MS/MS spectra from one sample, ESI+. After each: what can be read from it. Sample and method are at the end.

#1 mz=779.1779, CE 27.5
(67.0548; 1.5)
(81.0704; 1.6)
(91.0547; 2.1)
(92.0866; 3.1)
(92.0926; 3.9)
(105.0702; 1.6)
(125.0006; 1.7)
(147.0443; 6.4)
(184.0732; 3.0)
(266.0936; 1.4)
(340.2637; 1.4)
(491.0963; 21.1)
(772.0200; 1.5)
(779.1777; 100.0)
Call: Tentative composition C36H36NaO18+.
Fragment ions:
- 67.0548: C5H7+
- 81.0704: C6H9+
- 91.0547: C7H7+
- 105.0702: C8H9+
- 147.0443: C9H7O2+
- 184.0732: C9H12O4+•
- 779.1777: precursor

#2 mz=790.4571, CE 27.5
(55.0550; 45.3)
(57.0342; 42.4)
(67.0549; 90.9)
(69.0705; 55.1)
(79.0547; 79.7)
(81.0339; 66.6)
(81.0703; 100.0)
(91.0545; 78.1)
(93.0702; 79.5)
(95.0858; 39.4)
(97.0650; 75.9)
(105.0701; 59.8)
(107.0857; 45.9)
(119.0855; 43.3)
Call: By mass alone: 119.0855 C9H11+, 107.0857 C8H11+, 105.0701 C8H9+, 97.0650 C6H9O+, 95.0858 C7H11+, 93.0702 C7H9+, 91.0545 C7H7+, 81.0703 C6H9+, 81.0339 C5H5O+, 79.0547 C6H7+, 69.0705 C5H9+, 67.0549 C5H7+.

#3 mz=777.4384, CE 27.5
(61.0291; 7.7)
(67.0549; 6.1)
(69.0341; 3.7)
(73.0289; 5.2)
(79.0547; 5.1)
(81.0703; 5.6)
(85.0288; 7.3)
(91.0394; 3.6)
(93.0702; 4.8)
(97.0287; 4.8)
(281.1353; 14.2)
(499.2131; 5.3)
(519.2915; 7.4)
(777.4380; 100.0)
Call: By mass alone: 97.0287 C5H5O2+, 93.0702 C7H9+, 91.0394 C3H7O3+, 85.0288 C4H5O2+, 81.0703 C6H9+, 79.0547 C6H7+, 73.0289 C3H5O2+, 69.0341 C4H5O+, 67.0549 C5H7+, 61.0291 C2H5O2+.

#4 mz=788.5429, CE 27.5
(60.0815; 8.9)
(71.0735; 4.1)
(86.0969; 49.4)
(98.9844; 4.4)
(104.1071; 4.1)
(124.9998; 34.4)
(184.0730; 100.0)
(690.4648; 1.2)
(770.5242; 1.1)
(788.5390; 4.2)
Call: Probably PS 36:2, C42H78NO10P, as [M+H]+.
Fragment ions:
- 60.0815: C3H10N+
- 86.0969: C5H12N+
- 98.9844: H4O4P+
- 104.1071: C5H14NO+
- 124.9998: C2H6O4P+
- 184.0730: C5H15NO4P+
- 788.5390: precursor

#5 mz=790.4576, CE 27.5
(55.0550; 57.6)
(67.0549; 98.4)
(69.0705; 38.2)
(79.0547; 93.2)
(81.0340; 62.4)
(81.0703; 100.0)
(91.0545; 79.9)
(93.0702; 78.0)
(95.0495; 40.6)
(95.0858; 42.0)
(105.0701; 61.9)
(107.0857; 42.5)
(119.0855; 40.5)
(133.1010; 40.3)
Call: By mass alone: 133.1010 C10H13+, 119.0855 C9H11+, 107.0857 C8H11+, 105.0701 C8H9+, 95.0858 C7H11+, 95.0495 C6H7O+, 93.0702 C7H9+, 91.0545 C7H7+, 81.0703 C6H9+, 81.0340 C5H5O+, 79.0547 C6H7+, 69.0705 C5H9+, 67.0549 C5H7+.

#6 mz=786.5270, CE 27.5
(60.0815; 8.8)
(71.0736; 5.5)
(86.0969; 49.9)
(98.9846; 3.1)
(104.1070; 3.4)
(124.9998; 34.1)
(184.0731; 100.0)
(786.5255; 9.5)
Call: Probably PC 34:4;O2, C42H76NO10P, as [M+H]+.
Fragment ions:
- 60.0815: C3H10N+
- 86.0969: C5H12N+
- 124.9998: C2H6O4P+
- 184.0731: C5H15NO4P+
- 786.5255: precursor

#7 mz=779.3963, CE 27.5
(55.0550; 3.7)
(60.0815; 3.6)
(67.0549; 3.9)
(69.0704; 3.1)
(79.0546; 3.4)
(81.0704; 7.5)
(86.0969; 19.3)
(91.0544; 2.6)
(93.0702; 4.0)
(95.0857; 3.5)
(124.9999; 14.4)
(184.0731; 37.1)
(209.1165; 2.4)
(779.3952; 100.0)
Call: By mass alone: 95.0857 C7H11+, 93.0702 C7H9+, 91.0544 C7H7+, 86.0969 C5H12N+, 81.0704 C6H9+, 79.0546 C6H7+, 69.0704 C5H9+, 67.0549 C5H7+, 60.0815 C3H10N+.

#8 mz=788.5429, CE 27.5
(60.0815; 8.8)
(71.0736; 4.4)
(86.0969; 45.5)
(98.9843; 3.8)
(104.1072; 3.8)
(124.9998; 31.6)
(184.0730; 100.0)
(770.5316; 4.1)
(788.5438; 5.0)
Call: Probably PS 36:2, C42H78NO10P, as [M+H]+.
Fragment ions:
- 60.0815: C3H10N+
- 86.0969: C5H12N+
- 124.9998: C2H6O4P+
- 184.0730: C5H15NO4P+
- 770.5316: C42H77NO9P+
- 788.5438: precursor

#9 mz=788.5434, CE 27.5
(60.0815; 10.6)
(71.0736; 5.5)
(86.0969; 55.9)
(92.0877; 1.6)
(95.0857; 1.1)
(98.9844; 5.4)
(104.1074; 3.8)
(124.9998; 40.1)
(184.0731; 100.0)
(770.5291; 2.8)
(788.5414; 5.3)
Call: Probably PS 36:2, C42H78NO10P, as [M+H]+.
Fragment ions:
- 60.0815: C3H10N+
- 86.0969: C5H12N+
- 98.9844: H4O4P+
- 124.9998: C2H6O4P+
- 184.0731: C5H15NO4P+
- 788.5414: precursor

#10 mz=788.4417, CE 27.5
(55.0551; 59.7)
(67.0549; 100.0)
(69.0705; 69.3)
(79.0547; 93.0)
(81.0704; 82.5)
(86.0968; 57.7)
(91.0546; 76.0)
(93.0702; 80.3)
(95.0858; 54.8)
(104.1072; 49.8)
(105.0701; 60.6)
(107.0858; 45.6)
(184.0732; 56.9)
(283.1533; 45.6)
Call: By mass alone: 107.0858 C8H11+, 105.0701 C8H9+, 104.1072 C5H14NO+, 95.0858 C7H11+, 93.0702 C7H9+, 91.0546 C7H7+, 86.0968 C5H12N+, 81.0704 C6H9+, 79.0547 C6H7+, 69.0705 C5H9+, 67.0549 C5H7+.

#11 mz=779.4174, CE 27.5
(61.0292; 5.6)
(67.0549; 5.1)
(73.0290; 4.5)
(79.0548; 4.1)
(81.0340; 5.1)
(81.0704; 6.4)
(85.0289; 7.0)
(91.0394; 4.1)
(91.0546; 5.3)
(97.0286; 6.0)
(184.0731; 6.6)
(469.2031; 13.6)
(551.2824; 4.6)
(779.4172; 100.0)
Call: By mass alone: 97.0286 C5H5O2+, 91.0546 C7H7+, 91.0394 C3H7O3+, 85.0289 C4H5O2+, 81.0704 C6H9+, 81.0340 C5H5O+, 79.0548 C6H7+, 73.0290 C3H5O2+, 67.0549 C5H7+.

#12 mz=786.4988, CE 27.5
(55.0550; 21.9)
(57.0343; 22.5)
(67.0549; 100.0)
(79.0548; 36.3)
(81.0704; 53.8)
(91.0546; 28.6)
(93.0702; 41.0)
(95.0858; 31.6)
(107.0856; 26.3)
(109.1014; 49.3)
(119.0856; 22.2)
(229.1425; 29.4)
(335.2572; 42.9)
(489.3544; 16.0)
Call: Tentative composition C41H72NO13+.
Fragment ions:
- 55.0550: C4H7+
- 57.0343: C3H5O+
- 67.0549: C5H7+
- 79.0548: C6H7+
- 81.0704: C6H9+
- 91.0546: C7H7+
- 93.0702: C7H9+
- 95.0858: C7H11+
- 107.0856: C8H11+
- 109.1014: C8H13+
- 119.0856: C9H11+
- 335.2572: C21H35O3+

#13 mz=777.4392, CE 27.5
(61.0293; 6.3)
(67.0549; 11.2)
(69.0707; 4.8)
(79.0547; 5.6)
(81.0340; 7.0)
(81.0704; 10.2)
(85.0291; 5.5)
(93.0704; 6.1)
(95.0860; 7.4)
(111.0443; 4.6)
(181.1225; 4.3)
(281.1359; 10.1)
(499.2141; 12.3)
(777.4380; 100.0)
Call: By mass alone: 111.0443 C6H7O2+, 95.0860 C7H11+, 93.0704 C7H9+, 85.0291 C4H5O2+, 81.0704 C6H9+, 81.0340 C5H5O+, 79.0547 C6H7+, 67.0549 C5H7+.

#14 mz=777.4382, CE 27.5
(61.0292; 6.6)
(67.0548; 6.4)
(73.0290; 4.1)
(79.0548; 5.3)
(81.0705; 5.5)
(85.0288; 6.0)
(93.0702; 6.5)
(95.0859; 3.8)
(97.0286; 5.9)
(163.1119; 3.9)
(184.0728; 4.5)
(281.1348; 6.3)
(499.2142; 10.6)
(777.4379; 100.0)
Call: By mass alone: 163.1119 C11H15O+, 97.0286 C5H5O2+, 95.0859 C7H11+, 93.0702 C7H9+, 85.0288 C4H5O2+, 81.0705 C6H9+, 79.0548 C6H7+, 73.0290 C3H5O2+, 67.0548 C5H7+.

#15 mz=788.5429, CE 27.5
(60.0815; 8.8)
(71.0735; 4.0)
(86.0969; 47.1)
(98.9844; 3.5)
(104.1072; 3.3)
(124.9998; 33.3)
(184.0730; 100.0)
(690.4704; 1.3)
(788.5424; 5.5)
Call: Probably PS 36:2, C42H78NO10P, as [M+H]+.
Fragment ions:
- 60.0815: C3H10N+
- 86.0969: C5H12N+
- 124.9998: C2H6O4P+
- 184.0730: C5H15NO4P+
- 788.5424: precursor

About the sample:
Study organism: Prunus persica
Acquired on: Q Exactive
Data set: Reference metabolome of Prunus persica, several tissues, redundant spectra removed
